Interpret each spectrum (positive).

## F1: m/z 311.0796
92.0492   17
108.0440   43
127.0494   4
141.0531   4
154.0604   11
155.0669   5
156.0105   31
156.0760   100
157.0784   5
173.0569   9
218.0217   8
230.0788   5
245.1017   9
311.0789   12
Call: [M+H]+ of C12H14N4O4S, probably Sulfadimethoxine, COc1cc(NS(=O)(=O)c2ccc(N)cc2)nc(OC)n1. Class: Benzene and substituted derivatives. (p = 0.79). RT 3.9 min.
Peak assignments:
311.0789: C12H15N4O4S+ (precursor)
245.1017: C12H13N4O2+ (loss of H2O2S)
218.0217: C6H8N3O4S+ (piece *S(=O)(=O)Nc1cc(OC)nc(OC)n1)
156.0760: C6H10N3O2+ (piece *Nc1cc(OC)nc(OC)n1)
156.0105: C6H6NO2S+ (piece *S(=O)(=O)c1ccc(N)cc1)
154.0604: C6H8N3O2+ (piece *Nc1cc(OC)nc(OC)n1)
127.0494: C5H7N2O2+
108.0440: C6H6NO+
92.0492: C6H6N+ (piece *c1ccc(N)cc1)
Structure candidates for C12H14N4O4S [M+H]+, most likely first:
Sulfadimethoxine, COc1cc(NS(=O)(=O)c2ccc(N)cc2)nc(OC)n1 0.79
sulphamoprine, COc1cc(OC)nc(NS(=O)(=O)c2ccc(N)cc2)n1 0.09
Sulfadoxine, COc1ncnc(NS(=O)(=O)c2ccc(N)cc2)c1OC 0.05
something else 0.07

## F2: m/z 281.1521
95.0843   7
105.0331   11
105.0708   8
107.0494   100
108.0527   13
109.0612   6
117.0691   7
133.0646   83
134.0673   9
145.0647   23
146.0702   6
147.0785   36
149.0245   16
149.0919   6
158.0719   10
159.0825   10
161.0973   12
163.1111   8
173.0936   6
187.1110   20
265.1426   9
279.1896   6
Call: Tentative composition C19H21O2+. (p = 0.80). RT 3.9 min.
Peak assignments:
187.1110: C13H15O+ (loss of C6H6O)
163.1111: C11H15O+
145.0647: C10H9O+
133.0646: C9H9O+
117.0691: C9H9+
107.0494: C7H7O+
105.0331: C7H5O+
95.0843: C7H11+

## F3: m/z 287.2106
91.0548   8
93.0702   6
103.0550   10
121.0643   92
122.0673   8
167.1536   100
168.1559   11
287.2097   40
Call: Tentative composition C18H27N2O+. (p = 0.73). RT 4.0 min.
Peak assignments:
287.2097: C18H27N2O+ (precursor)
167.1536: C10H19N2+
121.0643: C8H9O+
103.0550: C8H7+
93.0702: C7H9+
91.0548: C7H7+

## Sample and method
Source: Homo sapiens
Acquired on: maXis
Sample metadata: clinical group: preterm infant; method: C18 RP-UHPLC, positive mode, Bruker maXis; material: milk feed
Dataset: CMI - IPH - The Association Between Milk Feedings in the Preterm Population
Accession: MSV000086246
